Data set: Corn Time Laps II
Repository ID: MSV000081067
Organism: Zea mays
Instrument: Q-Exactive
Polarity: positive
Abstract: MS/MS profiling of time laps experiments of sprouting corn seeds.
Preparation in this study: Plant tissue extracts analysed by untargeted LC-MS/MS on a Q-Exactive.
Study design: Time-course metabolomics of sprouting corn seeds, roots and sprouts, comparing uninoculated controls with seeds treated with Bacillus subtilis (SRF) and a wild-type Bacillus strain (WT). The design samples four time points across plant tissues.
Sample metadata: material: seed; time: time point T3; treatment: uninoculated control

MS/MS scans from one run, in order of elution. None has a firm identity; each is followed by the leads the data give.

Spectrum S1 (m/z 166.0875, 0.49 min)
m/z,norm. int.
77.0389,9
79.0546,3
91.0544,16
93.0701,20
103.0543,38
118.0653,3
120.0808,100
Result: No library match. Formula: undetermined. Precursor loses C2H5NO2 to 91.0544. Fragments with one fitting formula: 120.0808 C8H10N+, 103.0543 C8H7+, 93.0701 C7H9+. Often a marker: 120.0808 (phenylalanine immonium); isomers are possible.

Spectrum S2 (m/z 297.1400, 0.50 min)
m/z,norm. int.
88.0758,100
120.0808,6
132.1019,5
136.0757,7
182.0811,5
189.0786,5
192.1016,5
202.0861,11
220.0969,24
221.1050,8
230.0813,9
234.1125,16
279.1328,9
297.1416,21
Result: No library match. Formula: undetermined. Fragments with one fitting formula: 136.0757 C8H10NO+, 120.0808 C8H10N+, 88.0758 C4H10NO+.

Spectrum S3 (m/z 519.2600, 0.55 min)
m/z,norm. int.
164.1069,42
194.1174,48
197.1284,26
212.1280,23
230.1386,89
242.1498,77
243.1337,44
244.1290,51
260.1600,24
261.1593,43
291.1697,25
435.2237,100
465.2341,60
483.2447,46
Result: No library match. Formula: undetermined.

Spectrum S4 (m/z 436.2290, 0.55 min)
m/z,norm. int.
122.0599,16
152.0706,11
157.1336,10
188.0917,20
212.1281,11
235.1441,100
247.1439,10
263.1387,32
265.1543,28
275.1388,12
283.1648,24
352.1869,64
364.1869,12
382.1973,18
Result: Ion formula probably C18H34N3O9+. This ion alone may not settle the call. (p = 0.84)

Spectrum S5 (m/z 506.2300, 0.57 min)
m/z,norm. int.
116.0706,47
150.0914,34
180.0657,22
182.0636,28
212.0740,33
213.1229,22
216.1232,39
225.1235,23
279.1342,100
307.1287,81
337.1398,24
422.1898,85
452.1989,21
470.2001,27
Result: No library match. Formula: undetermined. Precursor loses 3 H2O to 452.1989. Fragments with one fitting formula: 150.0914 C9H12NO+, 116.0706 C5H10NO2+.

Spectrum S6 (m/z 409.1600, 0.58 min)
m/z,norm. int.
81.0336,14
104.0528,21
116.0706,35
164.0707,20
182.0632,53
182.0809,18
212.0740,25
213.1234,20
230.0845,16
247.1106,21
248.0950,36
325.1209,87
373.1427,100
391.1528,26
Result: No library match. Formula: undetermined. Fragments with one fitting formula: 116.0706 C5H10NO2+, 81.0336 C5H5O+.

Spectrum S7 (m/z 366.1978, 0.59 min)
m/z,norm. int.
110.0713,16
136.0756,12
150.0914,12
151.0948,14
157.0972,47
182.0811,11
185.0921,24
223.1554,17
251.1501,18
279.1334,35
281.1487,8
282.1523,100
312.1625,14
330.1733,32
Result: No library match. Ranked ion formulas (unconfirmed): C13H28N5O7+ (83% of fragment height). The first would be C13H27N5O7 as [M+H]+. Fragments with one fitting formula: 157.0972 C7H13N2O2+, 136.0756 C8H10NO+, 110.0713 C5H8N3+. Often a marker: 110.0713 (histidine immonium); isomers are possible.

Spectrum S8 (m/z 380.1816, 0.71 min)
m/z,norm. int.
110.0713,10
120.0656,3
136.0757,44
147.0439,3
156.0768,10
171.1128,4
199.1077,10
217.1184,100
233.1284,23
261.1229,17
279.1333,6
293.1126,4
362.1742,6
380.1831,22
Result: [M+H]+ of C18H25N3O6; probably Tyr-Pro-Thr, CC(O)C(NC(=O)C1CCCN1C(=O)C(N)Cc1ccc(O)cc1)C(=O)O or a near isomer. (p = 0.72).
Chance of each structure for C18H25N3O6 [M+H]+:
Tyr-Pro-Thr, CC(O)C(NC(=O)C1CCCN1C(=O)C(N)Cc1ccc(O)cc1)C(=O)O 0.72
not listed 0.28

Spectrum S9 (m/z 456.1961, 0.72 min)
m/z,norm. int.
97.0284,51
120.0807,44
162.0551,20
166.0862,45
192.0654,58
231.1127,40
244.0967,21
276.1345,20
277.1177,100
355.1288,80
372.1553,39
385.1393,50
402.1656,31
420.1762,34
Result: Likely metal adduct ion. (p = 0.50)

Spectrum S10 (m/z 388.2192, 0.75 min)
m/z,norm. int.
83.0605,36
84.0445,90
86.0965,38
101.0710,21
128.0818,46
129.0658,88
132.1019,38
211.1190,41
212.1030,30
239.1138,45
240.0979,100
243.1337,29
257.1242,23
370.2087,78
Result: Tentatively Gln-Gln-Ile, CCC(C)C(NC(=O)C(CCC(N)=O)NC(=O)C(N)CCC(N)=O)C(=O)O or a related isomer (C16H29N5O6, [M+H]+). (p = 0.51).
Chance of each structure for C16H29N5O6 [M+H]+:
Gln-Gln-Leu, CC(C)CC(NC(=O)C(CCC(N)=O)NC(=O)C(N)CCC(N)=O)C(=O)O 0.28
Gln-Gln-Ile, CCC(C)C(NC(=O)C(CCC(N)=O)NC(=O)C(N)CCC(N)=O)C(=O)O 0.15
not listed 0.57

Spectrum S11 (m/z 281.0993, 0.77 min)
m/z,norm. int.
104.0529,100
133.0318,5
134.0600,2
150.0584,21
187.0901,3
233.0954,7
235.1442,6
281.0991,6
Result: Tentatively H-met-met-oh, CSCCC(N)C(=O)NC(CCSC)C(=O)O or a related isomer (C10H20N2O3S2, [M+H]+). Class: Carboxylic acids and derivatives. (p = 0.67).
Chance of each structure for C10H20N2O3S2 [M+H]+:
H-met-met-oh, CSCCC(N)C(=O)NC(CCSC)C(=O)O 0.67
not listed 0.33

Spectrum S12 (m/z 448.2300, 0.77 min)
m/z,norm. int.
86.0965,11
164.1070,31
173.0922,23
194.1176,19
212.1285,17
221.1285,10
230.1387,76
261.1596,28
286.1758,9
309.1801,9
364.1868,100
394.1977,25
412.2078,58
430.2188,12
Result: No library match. Ranked ion formulas (unconfirmed): C20H30N7O5+ (100% of fragment height). Precursor loses H2O to 430.2188, 2 H2O to 412.2078, 3 H2O to 394.1977. Fragments with one fitting formula: 173.0922 C7H13N2O3+, 164.1070 C10H14NO+, 86.0965 C5H12N+.

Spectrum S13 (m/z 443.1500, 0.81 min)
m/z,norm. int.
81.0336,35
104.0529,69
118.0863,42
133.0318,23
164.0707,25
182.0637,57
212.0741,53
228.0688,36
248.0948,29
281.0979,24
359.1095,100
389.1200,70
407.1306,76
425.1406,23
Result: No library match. Formula: undetermined. Precursor loses H2O to 425.1406, 2 H2O to 407.1306, 3 H2O to 389.1200, C6H10O5 to 281.0979. Fragments with one fitting formula: 118.0863 C5H12NO2+, 81.0336 C5H5O+.

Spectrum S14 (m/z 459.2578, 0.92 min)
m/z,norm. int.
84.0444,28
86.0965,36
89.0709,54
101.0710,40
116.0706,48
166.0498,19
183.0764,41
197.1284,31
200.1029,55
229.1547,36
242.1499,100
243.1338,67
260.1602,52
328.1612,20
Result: Ion formula probably C24H35N4O5+. A better scan would help confirm this. (p = 0.63)

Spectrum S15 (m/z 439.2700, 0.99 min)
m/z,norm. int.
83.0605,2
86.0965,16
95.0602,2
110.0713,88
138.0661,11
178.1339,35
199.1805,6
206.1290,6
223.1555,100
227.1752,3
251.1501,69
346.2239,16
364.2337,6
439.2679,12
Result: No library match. Ranked ion formulas (unconfirmed): C25H35N4O3+ (92% of fragment height). Fragments with one fitting formula: 138.0661 C6H8N3O+, 110.0713 C5H8N3+, 86.0965 C5H12N+. Often a marker: 110.0713 (histidine immonium), 86.0965 (leucine or isoleucine immonium); isomers are possible.

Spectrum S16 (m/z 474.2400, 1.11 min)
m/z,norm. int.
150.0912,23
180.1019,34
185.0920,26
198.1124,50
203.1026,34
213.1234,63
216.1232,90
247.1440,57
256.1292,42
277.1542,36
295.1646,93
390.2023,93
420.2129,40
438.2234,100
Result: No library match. Formula: undetermined.

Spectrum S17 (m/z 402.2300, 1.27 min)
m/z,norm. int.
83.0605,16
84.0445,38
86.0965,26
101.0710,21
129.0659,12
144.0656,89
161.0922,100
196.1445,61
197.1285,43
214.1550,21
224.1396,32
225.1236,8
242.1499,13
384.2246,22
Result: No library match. Formula: undetermined. Fragments with one fitting formula: 161.0922 C6H13N2O3+, 144.0656 C6H10NO3+, 84.0445 C4H6NO+. Often a marker: 84.0445 (glutamate or glutamine fragment); isomers are possible.

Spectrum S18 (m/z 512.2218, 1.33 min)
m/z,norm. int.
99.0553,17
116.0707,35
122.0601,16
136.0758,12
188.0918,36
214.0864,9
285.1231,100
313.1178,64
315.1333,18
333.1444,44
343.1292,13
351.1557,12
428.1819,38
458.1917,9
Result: Main product ions: 428.1819 C22H26N3O6+, 333.1444 C17H21N2O5+, 285.1231 C16H17N2O3+, 188.0918 C8H14NO4+. Likely formula C23H33N3O10 ([M+H]+, ion C23H34N3O10+). (p = 0.78).
Chance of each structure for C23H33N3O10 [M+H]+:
CC(NCC(=O)C(O)C(O)C(O)CO)C(=O)NC(Cc1ccc(O)cc1)C(=O)N1CCCC1C(=O)O (in silico) 0.13
not listed 0.87

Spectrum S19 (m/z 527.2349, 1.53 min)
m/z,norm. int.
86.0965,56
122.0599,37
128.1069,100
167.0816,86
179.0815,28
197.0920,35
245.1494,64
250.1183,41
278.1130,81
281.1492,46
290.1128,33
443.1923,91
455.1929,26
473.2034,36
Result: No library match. Ranked ion formulas (unconfirmed): C23H35N4O10+ (100% of fragment height). Precursor loses 3 H2O to 473.2034. Fragments with one fitting formula: 167.0816 C8H11N2O2+, 128.1069 C7H14NO+, 86.0965 C5H12N+. Often a marker: 86.0965 (leucine or isoleucine immonium); isomers are possible.

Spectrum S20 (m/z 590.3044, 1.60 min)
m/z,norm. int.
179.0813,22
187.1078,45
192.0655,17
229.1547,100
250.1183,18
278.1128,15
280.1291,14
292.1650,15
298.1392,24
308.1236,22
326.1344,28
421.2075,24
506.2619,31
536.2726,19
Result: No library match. Formula: undetermined. Precursor loses 3 H2O to 536.2726.

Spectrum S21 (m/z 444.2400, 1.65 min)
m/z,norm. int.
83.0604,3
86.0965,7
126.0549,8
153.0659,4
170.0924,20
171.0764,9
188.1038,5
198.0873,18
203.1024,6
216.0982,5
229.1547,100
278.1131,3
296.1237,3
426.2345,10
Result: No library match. Formula: undetermined. Fragments with one fitting formula: 171.0764 C7H11N2O3+, 170.0924 C7H12N3O2+, 126.0549 C6H8NO2+.

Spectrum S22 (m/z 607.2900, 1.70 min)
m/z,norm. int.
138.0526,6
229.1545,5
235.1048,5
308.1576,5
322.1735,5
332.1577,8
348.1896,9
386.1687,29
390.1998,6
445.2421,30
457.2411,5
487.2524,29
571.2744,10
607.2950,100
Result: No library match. Formula: undetermined.

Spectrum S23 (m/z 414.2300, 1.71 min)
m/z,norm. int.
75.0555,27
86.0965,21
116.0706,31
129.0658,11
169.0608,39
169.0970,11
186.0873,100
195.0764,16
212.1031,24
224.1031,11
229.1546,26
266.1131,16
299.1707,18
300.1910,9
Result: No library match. Formula: undetermined. Fragments with one fitting formula: 169.0608 C7H9N2O3+, 116.0706 C5H10NO2+, 75.0555 C2H7N2O+.

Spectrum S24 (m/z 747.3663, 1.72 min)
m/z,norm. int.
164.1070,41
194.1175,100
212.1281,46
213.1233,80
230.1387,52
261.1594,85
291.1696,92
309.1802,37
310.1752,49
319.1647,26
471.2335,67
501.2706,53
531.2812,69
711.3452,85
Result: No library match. Ranked ion formulas (unconfirmed): C36H56N2NaO13+ (100% of fragment height). Precursor loses 2 H2O to 711.3452.

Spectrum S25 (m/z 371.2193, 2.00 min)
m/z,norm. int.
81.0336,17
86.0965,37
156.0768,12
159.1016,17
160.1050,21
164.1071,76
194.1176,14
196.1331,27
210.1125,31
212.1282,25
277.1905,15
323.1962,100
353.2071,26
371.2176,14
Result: Ion formula probably C18H31N2O6+. (p = 0.59)

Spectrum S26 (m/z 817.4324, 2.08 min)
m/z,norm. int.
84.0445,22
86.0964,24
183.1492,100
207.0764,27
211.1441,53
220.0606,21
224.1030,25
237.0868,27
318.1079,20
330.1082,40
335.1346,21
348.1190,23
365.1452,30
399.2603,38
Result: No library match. Formula: undetermined. Fragments with one fitting formula: 86.0964 C5H12N+, 84.0445 C4H6NO+. Often a marker: 86.0964 (leucine or isoleucine immonium), 84.0445 (glutamate or glutamine fragment); isomers are possible.

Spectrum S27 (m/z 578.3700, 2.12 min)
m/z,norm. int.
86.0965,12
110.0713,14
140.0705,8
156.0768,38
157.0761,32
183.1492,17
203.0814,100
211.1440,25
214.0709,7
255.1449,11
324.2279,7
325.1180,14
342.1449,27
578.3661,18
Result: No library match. Ranked ion formulas (unconfirmed): C33H48N5O4+ (96% of fragment height). Fragments with one fitting formula: 157.0761 C10H9N2+, 156.0768 C6H10N3O2+, 110.0713 C5H8N3+.

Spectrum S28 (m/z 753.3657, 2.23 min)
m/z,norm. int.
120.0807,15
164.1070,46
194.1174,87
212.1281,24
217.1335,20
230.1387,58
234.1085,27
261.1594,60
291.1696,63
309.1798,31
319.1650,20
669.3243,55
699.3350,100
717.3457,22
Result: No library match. Ranked ion formulas (unconfirmed): C33H57N2O17+ (95% of fragment height). Precursor loses 2 H2O to 717.3457, 3 H2O to 699.3350. Fragments with one fitting formula: 120.0807 C8H10N+. Often a marker: 120.0807 (phenylalanine immonium); isomers are possible.

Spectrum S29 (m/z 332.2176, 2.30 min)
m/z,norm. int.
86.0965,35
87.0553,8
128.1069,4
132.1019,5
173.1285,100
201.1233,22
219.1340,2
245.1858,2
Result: Fragments: 201.1233 C9H17N2O3+, 173.1285 C8H17N2O2+, 86.0965 C5H12N+. Tentatively Ser-Ile-Leu, CCC(C)C(NC(=O)C(N)CO)C(=O)NC(CC(C)C)C(=O)O or a related isomer (C15H29N3O5, [M+H]+). Class: Carboxylic acids and derivatives. (p = 0.51).
Chance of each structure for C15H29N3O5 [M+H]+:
Ser-Ile-Ile, CCC(C)C(NC(=O)C(NC(=O)C(N)CO)C(C)CC)C(=O)O 0.16
Ser-Ile-Leu, CCC(C)C(NC(=O)C(N)CO)C(=O)NC(CC(C)C)C(=O)O 0.10
Ser-Leu-Leu, CC(C)CC(NC(=O)C(CC(C)C)NC(=O)C(N)CO)C(=O)O 0.04
Ser-Leu-Ile, CCC(C)C(NC(=O)C(CC(C)C)NC(=O)C(N)CO)C(=O)O 0.04
not listed 0.66
